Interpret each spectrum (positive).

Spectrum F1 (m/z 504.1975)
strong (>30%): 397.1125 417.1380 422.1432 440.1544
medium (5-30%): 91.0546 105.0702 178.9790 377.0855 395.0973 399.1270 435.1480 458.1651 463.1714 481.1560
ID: Low-mass fragments fit 105.0702 C8H9+, 91.0546 C7H7+. Elutes at 361 s.

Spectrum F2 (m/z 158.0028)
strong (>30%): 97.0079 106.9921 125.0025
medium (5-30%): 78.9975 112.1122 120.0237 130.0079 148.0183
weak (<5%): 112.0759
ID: Mass differences fit CO to 130.0079. Elutes at 363 s.

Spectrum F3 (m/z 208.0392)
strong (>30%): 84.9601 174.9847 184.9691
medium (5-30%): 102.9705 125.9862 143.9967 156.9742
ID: Reads as inorganic or metal-containing ion. (p = 0.80). Elutes at 364 s.

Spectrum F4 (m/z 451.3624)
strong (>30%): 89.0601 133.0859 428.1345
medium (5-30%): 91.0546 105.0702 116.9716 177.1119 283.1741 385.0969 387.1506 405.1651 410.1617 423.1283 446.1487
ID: C24H51O7+; most likely C24H50O7 as [M+H]+. No structure assigned. This scan alone may not settle the call. (p = 0.74). Elutes at 364 s.
Peaks: 91.0546 C7H7+; 105.0702 C8H9+
Candidates for C24H50O7 [M+H]+, with the chance of each: Hexaethylene glycol monododecyl ether, CCCCCCCCCCCCOCCOCCOCCOCCOCCOCCO: 20%; CC(C)CC(C)CC(CC(C)C)OCCOCCOCCOCCOCCOCCO: 5%; CCCCCCCC(CCCC)OCCOCCOCCOCCOCCOCCO: 3%; CCCCCCCCOCCOCCOCCOCCOCCOCCCCCCO: 3%; CCCCCCCCCCCCCOCC(O)COCCOCCOCCOCCO: 3%; something else: 66%

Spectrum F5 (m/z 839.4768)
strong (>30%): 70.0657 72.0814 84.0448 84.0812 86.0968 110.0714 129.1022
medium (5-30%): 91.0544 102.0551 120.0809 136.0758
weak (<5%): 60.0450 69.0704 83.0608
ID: Low-mass fragments fit 136.0758 C8H10NO+, 120.0809 C8H10N+, 110.0714 C5H8N3+, 102.0551 C4H8NO2+, 91.0544 C7H7+, 86.0968 C5H12N+, 84.0812 C5H10N+, 84.0448 C4H6NO+, 72.0814 C4H10N+, 70.0657 C4H8N+. Elutes at 368 s.

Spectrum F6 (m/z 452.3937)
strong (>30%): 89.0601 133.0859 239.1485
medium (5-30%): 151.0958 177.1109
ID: Tentatively CCCCCCCCCCCCCCOCCOCCOCCOCCOCCO or a related isomer (C24H50O6, [M+NH4]+). Likely class: Organooxygen compounds. (p = 0.52). Elutes at 376 s.
Peaks: 151.0958 C6H15O4+; 239.1485 C10H23O6+
Candidates for C24H50O6 [M+NH4]+, with the chance of each: CCCCCCCCCCCCCCOCCOCCOCCOCCOCCO: 44%; something else: 56%

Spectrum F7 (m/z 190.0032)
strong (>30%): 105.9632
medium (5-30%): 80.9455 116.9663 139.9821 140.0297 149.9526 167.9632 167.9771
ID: Reads as inorganic or metal-containing ion. (p = 0.80). Elutes at 380 s.

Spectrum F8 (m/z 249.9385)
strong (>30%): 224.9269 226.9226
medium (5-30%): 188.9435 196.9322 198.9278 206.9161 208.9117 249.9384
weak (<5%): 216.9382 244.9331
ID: Reads as inorganic or metal-containing ion. (p = 0.80). Elutes at 383 s.

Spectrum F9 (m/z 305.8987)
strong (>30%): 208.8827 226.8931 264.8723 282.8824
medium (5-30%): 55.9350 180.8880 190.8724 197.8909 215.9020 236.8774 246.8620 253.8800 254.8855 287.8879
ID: Reads as inorganic or metal-containing ion. (p = 0.80). Elutes at 391 s.

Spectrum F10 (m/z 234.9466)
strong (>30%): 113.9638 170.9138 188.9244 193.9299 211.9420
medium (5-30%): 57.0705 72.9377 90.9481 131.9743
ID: Reads as inorganic or metal-containing ion. (p = 0.80). Elutes at 402 s.

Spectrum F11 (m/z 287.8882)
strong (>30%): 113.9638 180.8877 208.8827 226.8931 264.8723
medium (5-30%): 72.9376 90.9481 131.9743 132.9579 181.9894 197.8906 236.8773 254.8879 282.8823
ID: Reads as inorganic or metal-containing ion. (p = 0.80). Elutes at 424 s.

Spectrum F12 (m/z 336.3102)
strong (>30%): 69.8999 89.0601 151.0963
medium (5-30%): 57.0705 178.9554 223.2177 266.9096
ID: [M+NH4]+ of C18H38O4; probably Triethylene Glycol Monododecyl Ether, CCCCCCCCCCCCOCCOCCOCCO or a near isomer. Likely class: Organooxygen compounds. (p = 0.74). Elutes at 432 s.
Peaks: 57.0705 C4H9+; 151.0963 C6H15O4+
Candidates for C18H38O4 [M+NH4]+, with the chance of each: Triethylene Glycol Monododecyl Ether, CCCCCCCCCCCCOCCOCCOCCO: 74%; 2-[2-(2-dodecan-2-yloxyethoxy)ethoxy]ethanol, CCCCCCCCCCC(C)OCCOCCOCCO: 5%; 2-[2-(2-dodecan-3-yloxyethoxy)ethoxy]ethanol, CCCCCCCCCC(CC)OCCOCCOCCO: 4%; something else: 17%

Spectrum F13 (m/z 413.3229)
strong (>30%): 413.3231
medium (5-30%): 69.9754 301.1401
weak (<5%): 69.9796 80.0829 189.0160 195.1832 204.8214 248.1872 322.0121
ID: Best ion formula, uncertain: C22H46NaO5+. Another ion of the same compound would help confirm this. Elutes at 441 s.

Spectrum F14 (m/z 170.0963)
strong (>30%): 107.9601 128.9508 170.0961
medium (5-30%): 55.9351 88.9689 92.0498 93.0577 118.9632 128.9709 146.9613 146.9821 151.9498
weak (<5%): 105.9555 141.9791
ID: Ion formula C12H12N+; adduct and structure open. Elutes at 446 s.

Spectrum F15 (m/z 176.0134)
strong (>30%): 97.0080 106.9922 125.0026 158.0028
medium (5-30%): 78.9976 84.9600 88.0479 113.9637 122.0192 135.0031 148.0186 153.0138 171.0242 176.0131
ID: Likely calcium adduct ion: CaC6H6N3O+. (p = 0.90). Elutes at 447 s.

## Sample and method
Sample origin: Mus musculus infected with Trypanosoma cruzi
MS platform: q-exactive plus
Study design: Left ventricles from mice chronically infected with Trypanosoma cruzi and from uninfected controls were divided into inner and outer wall sections. The study maps metabolite distribution across the ventricular wall in infected versus control hearts.
This injection: treatment: Trypanosoma cruzi infection; material: left ventricle, inner wall; health: chronic Chagas disease
Title: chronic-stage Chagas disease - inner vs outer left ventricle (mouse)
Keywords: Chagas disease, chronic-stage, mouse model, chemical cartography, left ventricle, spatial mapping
